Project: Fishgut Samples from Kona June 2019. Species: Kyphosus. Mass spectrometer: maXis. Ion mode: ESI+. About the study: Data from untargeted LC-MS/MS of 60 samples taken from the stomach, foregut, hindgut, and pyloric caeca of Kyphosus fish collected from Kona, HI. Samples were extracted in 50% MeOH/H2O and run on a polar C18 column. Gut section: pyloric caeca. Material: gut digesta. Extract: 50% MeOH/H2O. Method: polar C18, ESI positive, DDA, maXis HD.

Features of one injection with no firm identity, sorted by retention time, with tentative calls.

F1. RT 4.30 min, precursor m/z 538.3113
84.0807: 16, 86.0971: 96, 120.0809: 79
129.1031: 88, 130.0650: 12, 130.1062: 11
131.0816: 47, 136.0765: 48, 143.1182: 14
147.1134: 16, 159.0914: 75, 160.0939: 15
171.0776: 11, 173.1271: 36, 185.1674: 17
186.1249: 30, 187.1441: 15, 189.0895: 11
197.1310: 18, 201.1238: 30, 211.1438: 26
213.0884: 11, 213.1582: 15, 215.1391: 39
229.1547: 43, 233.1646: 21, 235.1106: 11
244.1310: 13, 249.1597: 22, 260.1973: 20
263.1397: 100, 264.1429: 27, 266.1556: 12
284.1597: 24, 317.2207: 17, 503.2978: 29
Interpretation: Fragments with one fitting formula: 147.1134 C6H15N2O2+, 136.0765 C8H10NO+, 131.0816 C5H11N2O2+, 130.0650 C9H8N+, 86.0971 C5H12N+, 84.0807 C5H10N+. Commonly read as 136.0765 (tyrosine immonium), 86.0971 (leucine or isoleucine immonium), 84.0807 (lysine or pipecolate immonium), though other structures fit.

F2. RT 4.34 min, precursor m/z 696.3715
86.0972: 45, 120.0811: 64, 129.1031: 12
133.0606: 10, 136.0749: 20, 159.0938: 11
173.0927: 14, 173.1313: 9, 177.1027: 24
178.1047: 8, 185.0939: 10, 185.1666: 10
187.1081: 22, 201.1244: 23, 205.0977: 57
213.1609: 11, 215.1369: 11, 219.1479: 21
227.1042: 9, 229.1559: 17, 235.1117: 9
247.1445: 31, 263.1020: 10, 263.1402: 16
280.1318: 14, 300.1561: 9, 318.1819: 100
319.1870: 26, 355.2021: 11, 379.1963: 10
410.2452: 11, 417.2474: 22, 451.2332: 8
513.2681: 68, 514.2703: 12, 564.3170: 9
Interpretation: Fragments with one fitting formula: 173.0927 C7H13N2O3+, 86.0972 C5H12N+. Commonly read as 86.0972 (leucine or isoleucine immonium), though other structures fit.

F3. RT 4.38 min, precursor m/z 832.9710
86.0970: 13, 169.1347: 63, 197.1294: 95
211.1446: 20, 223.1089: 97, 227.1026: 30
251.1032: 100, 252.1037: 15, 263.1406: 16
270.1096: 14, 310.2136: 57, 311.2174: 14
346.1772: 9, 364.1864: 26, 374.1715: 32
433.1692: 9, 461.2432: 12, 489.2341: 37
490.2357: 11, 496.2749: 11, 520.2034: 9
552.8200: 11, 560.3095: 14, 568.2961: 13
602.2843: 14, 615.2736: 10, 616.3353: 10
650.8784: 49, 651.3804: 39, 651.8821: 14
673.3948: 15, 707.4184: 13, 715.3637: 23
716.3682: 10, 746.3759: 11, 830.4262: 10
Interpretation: Fragments with one fitting formula: 169.1347 C9H17N2O+, 86.0970 C5H12N+.

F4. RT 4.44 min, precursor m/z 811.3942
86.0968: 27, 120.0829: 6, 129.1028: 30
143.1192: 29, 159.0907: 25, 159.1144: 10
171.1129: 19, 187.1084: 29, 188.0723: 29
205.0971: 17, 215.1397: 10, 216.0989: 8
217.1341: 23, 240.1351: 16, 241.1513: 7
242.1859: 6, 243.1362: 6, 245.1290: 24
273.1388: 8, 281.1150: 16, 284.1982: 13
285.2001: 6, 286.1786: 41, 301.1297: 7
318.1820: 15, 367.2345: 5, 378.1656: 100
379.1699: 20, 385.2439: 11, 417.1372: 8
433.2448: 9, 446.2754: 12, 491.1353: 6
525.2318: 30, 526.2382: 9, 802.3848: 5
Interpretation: Fragments with one fitting formula: 143.1192 C7H15N2O+, 86.0968 C5H12N+. Commonly read as 86.0968 (leucine or isoleucine immonium), though other structures fit.

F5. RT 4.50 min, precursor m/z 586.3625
86.0958: 26, 104.0527: 8, 110.0746: 9
120.0803: 18, 129.1001: 7, 130.0645: 6
136.0755: 8 C8H10NO+, 143.1193: 9 C7H15N2O+, 156.0749: 8
159.0910: 23, 171.1127: 8 C8H15N2O2+, 173.1286: 5 C8H17N2O2+
183.1490: 9, 184.0750: 7, 185.1020: 6
185.1641: 6, 187.1436: 5, 199.1820: 30 C11H23N2O+
200.1828: 7, 201.1188: 8, 211.1413: 6 C6H19N4O4+
215.1416: 6, 217.1342: 12 C13H17N2O+, 227.1758: 22 C12H23N2O2+
229.1136: 6, 229.1554: 100 C11H21N2O3+, 230.1587: 18
231.1606: 5, 245.1296: 9 C14H17N2O2+, 261.1572: 7 C10H21N4O4+
263.1398: 12 C14H19N2O3+, 325.1288: 5, 326.1737: 6
358.2122: 8 C20H28N3O3+, 360.1969: 9, 558.0121: 5
Interpretation: Ion formula probably C31H48N5O6+. The call may need more than this one scan. Confidence 0.59.

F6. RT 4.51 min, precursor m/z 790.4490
199.1814: 16 C11H23N2O+, 205.0982: 6 C11H13N2O2+, 227.1763: 46 C12H23N2O2+
228.1800: 7, 235.1454: 4 C13H19N2O2+, 261.1251: 4 C14H17N2O3+
302.1509: 100 C16H20N3O3+, 303.1537: 20, 326.2448: 31 C17H32N3O3+
327.2477: 7, 461.3116: 5, 465.2138: 18
466.2165: 6, 489.3070: 7, 790.4477: 5 C42H60N7O8+ precursor
Interpretation: Tentatively CCC(C)C(NC(=O)C(N)CC(C)C)C(=O)NC(C(=O)NC(Cc1ccc(O)cc1)C(=O)N1CCCC1C(=O)NC(Cc1c[nH]c2ccccc12)C(=O)O)C(C)C or a related isomer (C42H59N7O8, [M+H]+). Confidence 0.51.
Structure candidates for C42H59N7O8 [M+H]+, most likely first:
- CCC(C)C(NC(=O)C(N)CC(C)C)C(=O)NC(C(=O)NC(Cc1ccc(O)cc1)C(=O)N1CCCC1C(=O)NC(Cc1c[nH]c2ccccc12)C(=O)O)C(C)C (0.31)
- other (0.69)

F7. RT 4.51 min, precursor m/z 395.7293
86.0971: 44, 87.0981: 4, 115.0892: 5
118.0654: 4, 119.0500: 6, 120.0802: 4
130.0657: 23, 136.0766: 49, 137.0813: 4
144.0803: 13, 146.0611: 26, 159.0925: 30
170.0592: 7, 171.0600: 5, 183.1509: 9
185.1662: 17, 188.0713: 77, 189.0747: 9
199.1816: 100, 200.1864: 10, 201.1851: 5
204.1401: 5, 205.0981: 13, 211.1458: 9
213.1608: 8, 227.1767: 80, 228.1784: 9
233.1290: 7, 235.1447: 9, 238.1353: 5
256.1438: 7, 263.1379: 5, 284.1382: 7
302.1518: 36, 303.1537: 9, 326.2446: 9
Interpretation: Fragments with one fitting formula: 159.0925 C10H11N2+, 136.0766 C8H10NO+, 130.0657 C9H8N+, 86.0971 C5H12N+. Commonly read as 159.0925 (tryptophan immonium), 136.0766 (tyrosine immonium), 130.0657 (indole methylene), though other structures fit.

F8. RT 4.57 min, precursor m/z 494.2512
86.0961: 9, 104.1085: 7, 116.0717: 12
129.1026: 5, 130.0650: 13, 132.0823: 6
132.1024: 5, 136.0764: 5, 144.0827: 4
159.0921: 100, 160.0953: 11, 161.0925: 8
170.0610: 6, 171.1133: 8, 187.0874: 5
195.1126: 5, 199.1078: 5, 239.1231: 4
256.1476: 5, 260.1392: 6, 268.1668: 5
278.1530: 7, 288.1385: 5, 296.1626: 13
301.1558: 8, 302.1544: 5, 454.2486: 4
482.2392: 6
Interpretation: Fragments with one fitting formula: 161.0925 C6H13N2O3+, 159.0921 C10H11N2+, 130.0650 C9H8N+, 116.0717 C5H10NO2+, 86.0961 C5H12N+. Commonly read as 159.0921 (tryptophan immonium), though other structures fit.

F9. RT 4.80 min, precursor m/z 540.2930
86.0962: 6 C5H12N+, 104.1077: 31 C5H14NO+, 110.0716: 7
136.0773: 5, 184.0743: 100 C5H15NO4P+, 185.0771: 12
201.1250: 16, 236.1646: 6 C14H22NO2+, 447.2414: 10 C21H38NO7P+•
537.2446: 5, 540.2961: 24 C24H47NO10P+ precursor
Interpretation: Ion C24H47NO10P+, likely [M+H]+ of C24H46NO10P; structure open. Confidence 0.77.

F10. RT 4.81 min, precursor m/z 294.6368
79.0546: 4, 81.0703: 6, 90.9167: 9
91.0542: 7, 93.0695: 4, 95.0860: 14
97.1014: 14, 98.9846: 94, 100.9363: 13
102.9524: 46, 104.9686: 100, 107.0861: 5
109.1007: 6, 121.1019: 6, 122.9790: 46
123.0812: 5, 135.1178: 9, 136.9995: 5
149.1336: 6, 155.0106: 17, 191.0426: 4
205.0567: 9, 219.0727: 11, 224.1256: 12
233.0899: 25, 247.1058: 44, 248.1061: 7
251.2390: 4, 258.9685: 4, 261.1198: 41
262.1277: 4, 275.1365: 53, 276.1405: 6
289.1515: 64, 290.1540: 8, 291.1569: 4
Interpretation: Fragments with one fitting formula: 91.0542 C7H7+, 81.0703 C6H9+.

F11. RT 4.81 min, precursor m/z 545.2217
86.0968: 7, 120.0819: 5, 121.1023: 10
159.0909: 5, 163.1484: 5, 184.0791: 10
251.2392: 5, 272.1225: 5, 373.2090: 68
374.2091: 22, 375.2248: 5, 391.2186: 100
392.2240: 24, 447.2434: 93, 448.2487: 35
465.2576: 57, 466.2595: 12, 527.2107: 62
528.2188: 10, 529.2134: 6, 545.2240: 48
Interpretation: Neutral losses: H2O to 527.2107, HPO3 to 465.2576. Fragments with one fitting formula: 163.1484 C12H19+, 121.1023 C9H13+, 86.0968 C5H12N+.

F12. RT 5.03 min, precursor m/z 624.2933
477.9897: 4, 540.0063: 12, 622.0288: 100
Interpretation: Ion formula probably C28H47N3NaO9S+. Another ion of the same compound would help confirm this. Some main peaks are unassigned, so the spectrum may be mixed.

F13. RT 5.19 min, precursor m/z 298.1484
91.0593: 5, 105.0702: 6 C8H9+, 119.0856: 6 C9H11+
121.0639: 8, 123.0816: 6 C8H11O+, 135.0805: 37 C9H11O+
136.0878: 11, 147.0807: 25 C10H11O+, 147.1183: 23 C11H15+
148.0873: 8, 149.0404: 5, 149.0939: 7
151.0591: 5 C9H11S+, 152.0268: 4, 153.0371: 19 C8H9OS+
157.1018: 8 C12H13+, 160.0897: 8, 161.0968: 13 C11H13O+
162.0979: 7, 167.0527: 35 C9H11OS+, 168.0535: 6
169.0683: 5 C9H13OS+, 175.1122: 66 C12H15O+, 176.1197: 58 C12H16O+•
177.1261: 5, 179.0545: 5, 180.0608: 5
181.0686: 19 C10H13OS+, 181.1028: 8 C14H13+, 209.1009: 100 C12H17OS+ (C3H7NO2 lost)
210.1033: 13
Interpretation: Ion formula probably C15H24NO3S+. Confidence 0.86.

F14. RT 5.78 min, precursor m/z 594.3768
104.1077: 32 C5H14NO+, 125.0011: 4 C2H6O4P+, 184.0738: 100 C5H15NO4P+
258.1117: 4 C8H21NO6P+, 576.3668: 9 C29H55NO8P+ (H2O lost), 594.3751: 49 C29H57NO9P+ precursor
Interpretation: A weak lead: PC 21:1;O, C29H56NO9P, [M+H]+. Confidence 0.52.

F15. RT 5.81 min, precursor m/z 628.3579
86.0959: 5 C5H12N+, 104.1075: 37 C5H14NO+, 146.9810: 15 C3HNO6+•
184.0726: 4, 427.2841: 14, 445.2935: 20
446.2982: 4, 507.2502: 7, 551.2745: 67
552.2803: 20, 569.2848: 100 C27H47NaO9P+ (C3H9N lost), 570.2885: 32
571.2874: 7, 628.3563: 24 C30H56NNaO9P+ precursor
Interpretation: A weak lead: PC 22:2;O, C30H56NO9P, [M+Na]+. Confidence 0.69.
